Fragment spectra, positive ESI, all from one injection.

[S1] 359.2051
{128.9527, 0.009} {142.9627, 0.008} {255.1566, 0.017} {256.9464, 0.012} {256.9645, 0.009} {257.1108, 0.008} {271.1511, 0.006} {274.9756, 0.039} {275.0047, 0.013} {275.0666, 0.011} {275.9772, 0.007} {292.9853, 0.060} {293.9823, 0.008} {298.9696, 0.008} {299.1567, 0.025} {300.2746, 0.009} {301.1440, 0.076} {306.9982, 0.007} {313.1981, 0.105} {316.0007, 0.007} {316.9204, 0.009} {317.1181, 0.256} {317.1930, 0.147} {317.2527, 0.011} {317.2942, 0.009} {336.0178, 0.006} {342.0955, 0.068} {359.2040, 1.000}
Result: Mass differences fit C2H2O to 317.1930, CH2O2 to 313.1981. Formula: undetermined. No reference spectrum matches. RT = 580 s

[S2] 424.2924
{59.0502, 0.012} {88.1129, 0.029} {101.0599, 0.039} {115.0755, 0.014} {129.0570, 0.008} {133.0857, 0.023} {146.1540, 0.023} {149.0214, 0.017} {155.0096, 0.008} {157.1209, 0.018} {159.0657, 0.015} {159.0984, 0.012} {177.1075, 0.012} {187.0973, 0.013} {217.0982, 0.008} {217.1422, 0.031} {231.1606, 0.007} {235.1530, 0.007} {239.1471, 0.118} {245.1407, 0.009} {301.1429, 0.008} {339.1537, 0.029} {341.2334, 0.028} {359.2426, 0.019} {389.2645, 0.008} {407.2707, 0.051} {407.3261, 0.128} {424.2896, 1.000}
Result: Fragments with one fitting formula: 146.1540 C8H20NO+, 88.1129 C5H14N+, 59.0502 C3H7O+. Formula: undetermined. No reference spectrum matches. RT = 591 s

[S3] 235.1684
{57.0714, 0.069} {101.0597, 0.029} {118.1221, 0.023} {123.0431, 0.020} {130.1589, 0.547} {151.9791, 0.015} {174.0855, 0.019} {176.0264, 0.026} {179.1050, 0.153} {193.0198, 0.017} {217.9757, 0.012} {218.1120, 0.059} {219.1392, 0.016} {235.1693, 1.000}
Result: Tentative composition C15H23O2+. The call may need more than this one scan. RT = 592 s

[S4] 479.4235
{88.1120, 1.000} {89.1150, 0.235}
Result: Fragments with one fitting formula: 88.1120 C5H14N+. Formula candidates: C29H55N2O3+ (63% of fragment height). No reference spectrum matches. RT = 606 s

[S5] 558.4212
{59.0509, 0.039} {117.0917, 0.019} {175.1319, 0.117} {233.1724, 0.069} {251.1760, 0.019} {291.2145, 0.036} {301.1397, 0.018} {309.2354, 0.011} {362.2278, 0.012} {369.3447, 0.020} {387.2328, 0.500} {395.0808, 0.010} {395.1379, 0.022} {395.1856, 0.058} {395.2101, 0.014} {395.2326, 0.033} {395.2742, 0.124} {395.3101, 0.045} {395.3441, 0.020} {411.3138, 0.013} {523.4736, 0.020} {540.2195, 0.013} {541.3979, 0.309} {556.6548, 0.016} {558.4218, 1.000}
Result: Formula: undetermined. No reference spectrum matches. RT = 617 s

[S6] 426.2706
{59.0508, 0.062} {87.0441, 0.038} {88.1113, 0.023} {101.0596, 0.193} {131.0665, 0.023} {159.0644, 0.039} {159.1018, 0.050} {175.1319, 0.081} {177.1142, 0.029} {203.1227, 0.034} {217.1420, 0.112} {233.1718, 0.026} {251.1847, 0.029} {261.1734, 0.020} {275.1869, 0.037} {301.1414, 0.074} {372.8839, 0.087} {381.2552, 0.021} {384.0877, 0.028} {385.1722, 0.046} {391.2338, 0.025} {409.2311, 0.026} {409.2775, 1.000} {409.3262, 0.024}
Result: Tentative composition C19H40NO9+. The call may need more than this one scan. RT = 629 s

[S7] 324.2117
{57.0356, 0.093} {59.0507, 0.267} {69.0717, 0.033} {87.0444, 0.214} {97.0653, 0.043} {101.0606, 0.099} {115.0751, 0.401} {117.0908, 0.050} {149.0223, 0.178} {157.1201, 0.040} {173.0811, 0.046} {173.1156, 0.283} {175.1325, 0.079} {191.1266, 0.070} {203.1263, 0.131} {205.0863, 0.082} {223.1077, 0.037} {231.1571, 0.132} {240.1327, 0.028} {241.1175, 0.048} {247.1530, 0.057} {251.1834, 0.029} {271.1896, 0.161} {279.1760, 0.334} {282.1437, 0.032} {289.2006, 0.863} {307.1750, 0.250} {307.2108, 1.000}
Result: Fragments with one fitting formula: 101.0606 C5H9O2+, 87.0444 C4H7O2+. Formula: undetermined. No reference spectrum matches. RT = 638 s

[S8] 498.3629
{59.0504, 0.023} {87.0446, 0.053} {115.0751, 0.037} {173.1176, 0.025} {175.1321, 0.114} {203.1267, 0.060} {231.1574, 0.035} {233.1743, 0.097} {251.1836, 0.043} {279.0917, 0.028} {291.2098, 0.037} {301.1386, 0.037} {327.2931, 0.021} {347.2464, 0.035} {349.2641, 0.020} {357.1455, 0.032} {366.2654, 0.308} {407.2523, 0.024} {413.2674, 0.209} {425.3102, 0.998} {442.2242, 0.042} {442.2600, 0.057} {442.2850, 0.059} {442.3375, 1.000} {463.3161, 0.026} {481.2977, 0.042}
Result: Tentative composition C24H52NO9+. The call may need more than this one scan. RT = 673 s.
Fragment ions: 87.0446: C4H7O2+ | 175.1321: C9H19O3+ | 203.1267: C10H19O4+ | 233.1743: C12H25O4+ | 251.1836: C12H27O5+ | 366.2654: C21H36NO4+ (C3H16O5 lost) | 425.3102: C21H45O8+ (C3H7NO lost)

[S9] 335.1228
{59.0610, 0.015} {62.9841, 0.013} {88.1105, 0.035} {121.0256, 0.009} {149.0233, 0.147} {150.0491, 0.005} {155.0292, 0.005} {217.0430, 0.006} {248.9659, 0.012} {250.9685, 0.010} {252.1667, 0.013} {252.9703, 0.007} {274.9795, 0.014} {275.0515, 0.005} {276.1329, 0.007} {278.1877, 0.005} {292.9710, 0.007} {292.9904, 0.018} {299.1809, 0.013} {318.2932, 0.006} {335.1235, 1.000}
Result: Likely formula C19H20O4 ([M+Na]+, ion C19H20NaO4+). This ion alone may not settle the call. RT = 675 s.
Fragment ions: 62.9841: C2NaO+ | 121.0256: C5H6NaO2+ | 149.0233: C8H5O3+ (C11H15NaO lost) | 335.1235: C19H20NaO4+ precursor

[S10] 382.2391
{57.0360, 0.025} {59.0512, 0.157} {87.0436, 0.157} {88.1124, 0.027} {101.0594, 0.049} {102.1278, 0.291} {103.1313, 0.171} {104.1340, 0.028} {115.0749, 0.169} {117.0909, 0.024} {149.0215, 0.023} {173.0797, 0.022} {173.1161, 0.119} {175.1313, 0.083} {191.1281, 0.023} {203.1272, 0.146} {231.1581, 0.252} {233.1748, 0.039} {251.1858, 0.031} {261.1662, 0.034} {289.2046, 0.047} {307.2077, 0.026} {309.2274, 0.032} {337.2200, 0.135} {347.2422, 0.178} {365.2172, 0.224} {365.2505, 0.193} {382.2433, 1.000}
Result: Fragments with one fitting formula: 102.1278 C6H16N+, 88.1124 C5H14N+, 87.0436 C4H7O2+. Formula: undetermined. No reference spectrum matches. RT = 681 s

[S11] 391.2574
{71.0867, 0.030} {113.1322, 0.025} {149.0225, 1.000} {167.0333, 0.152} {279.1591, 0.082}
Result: Formula candidates: C22H35N2O4+ (94% of fragment height). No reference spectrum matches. RT = 714 s

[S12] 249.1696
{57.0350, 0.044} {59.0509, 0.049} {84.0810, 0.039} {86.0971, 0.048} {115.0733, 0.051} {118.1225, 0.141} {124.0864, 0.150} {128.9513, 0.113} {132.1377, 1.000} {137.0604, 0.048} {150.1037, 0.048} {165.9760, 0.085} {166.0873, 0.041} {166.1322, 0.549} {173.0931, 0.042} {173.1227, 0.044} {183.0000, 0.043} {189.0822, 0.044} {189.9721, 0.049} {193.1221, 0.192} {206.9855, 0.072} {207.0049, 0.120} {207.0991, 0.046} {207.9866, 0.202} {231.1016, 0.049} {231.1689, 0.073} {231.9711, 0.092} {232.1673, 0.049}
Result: Fragments with one fitting formula: 132.1377 C7H18NO+, 118.1225 C6H16NO+. Formula: undetermined. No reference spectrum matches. RT = 715 s

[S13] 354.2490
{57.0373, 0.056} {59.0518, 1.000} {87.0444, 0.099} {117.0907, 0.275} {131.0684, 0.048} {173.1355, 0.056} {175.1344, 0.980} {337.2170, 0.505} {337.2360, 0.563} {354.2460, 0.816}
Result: Composition C16H36NO7+; not identified further. This scan alone may not settle the call. RT = 766 s

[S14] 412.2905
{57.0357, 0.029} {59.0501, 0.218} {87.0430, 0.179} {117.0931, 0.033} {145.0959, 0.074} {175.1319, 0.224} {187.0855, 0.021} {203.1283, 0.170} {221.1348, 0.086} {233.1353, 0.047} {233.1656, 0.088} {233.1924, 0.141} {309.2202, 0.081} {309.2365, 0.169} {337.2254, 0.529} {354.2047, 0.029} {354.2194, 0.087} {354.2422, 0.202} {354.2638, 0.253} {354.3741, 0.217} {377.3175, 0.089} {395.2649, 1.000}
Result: Mass differences fit NH3 to 395.2649. Fragments with one fitting formula: 145.0959 C6H13N2O2+, 87.0430 C4H7O2+, 59.0501 C3H7O+. Formula candidates: C20H38N5O4+ (69% of fragment height). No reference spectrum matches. RT = 767 s

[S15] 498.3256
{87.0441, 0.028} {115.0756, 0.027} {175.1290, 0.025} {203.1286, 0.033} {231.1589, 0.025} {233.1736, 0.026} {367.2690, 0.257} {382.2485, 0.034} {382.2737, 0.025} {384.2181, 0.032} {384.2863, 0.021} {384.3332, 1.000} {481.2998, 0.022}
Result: Tentative composition C27H48NO5S+. The call may need more than this one scan. RT = 826 s

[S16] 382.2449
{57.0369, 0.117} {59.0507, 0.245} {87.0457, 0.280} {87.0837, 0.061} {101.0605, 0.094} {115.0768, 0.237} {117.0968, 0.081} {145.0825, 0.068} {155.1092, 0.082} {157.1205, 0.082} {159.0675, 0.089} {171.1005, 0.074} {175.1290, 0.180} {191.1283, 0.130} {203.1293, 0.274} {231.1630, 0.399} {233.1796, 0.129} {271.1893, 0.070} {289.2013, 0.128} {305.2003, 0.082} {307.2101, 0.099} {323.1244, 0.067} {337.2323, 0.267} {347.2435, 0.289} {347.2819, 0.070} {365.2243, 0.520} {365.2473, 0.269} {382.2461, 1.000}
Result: Mass differences fit C2H5NO2 to 307.2101. Fragments with one fitting formula: 101.0605 C5H9O2+. Formula: undetermined. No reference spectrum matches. RT = 848 s

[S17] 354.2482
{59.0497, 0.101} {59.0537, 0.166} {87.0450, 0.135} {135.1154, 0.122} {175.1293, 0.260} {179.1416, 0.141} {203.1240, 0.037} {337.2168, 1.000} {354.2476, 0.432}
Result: Tentative composition C16H36NO7+. The call may need more than this one scan. RT = 1008 s

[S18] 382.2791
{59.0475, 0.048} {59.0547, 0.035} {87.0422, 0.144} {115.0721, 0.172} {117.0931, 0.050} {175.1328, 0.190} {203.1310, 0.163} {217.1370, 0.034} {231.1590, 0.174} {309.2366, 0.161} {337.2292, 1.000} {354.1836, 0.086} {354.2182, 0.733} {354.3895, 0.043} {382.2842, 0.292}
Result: Tentative composition C18H40NO7+. The call may need more than this one scan. Some main peaks are unassigned, so the spectrum may be mixed. RT = 1008 s

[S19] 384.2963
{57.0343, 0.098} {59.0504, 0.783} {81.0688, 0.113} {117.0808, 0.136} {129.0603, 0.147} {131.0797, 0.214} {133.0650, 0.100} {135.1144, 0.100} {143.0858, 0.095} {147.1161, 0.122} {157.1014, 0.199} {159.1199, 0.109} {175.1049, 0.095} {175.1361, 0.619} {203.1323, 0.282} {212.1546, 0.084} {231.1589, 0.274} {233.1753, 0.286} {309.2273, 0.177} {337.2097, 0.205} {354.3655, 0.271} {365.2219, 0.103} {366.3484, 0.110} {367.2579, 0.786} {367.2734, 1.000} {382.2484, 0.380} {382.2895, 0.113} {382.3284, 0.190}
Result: Fragments with one fitting formula: 157.1014 C12H13+, 143.0858 C11H11+, 59.0504 C3H7O+, 57.0343 C3H5O+. Formula: undetermined. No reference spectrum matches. RT = 1008 s

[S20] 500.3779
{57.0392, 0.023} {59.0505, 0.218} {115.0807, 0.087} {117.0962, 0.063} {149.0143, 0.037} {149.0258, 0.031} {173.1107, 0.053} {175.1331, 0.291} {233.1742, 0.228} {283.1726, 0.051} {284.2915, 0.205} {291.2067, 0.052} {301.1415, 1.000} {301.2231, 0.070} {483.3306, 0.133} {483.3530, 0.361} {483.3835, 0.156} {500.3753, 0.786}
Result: Composition C24H54NO9+; not identified further. This scan alone may not settle the call. RT = 1040 s

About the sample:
Species: Mus musculus
Run type: standard
Material: lipid standards
Method: QTOF positive mode
Title: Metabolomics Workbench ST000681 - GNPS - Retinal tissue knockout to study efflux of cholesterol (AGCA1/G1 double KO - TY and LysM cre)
Tags: Metabolomics Workbench, ST000681, MS analysis
